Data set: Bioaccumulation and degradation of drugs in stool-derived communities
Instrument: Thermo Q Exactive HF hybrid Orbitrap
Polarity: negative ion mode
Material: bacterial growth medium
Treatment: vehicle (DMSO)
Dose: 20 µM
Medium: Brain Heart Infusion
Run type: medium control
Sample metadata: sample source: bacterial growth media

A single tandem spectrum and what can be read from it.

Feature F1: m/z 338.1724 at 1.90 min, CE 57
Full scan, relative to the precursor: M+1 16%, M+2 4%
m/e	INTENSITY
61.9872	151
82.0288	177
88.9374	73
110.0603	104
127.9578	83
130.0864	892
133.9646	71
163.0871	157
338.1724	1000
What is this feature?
Best ion formula, uncertain: C16H24N3O5-.
Annotated peaks: 82.0288: C4H4NO- | 110.0603: C6H8NO- | 130.0864: C6H12NO2- | 163.0871: C9H11N2O- | 338.1724: C16H24N3O5- (precursor)
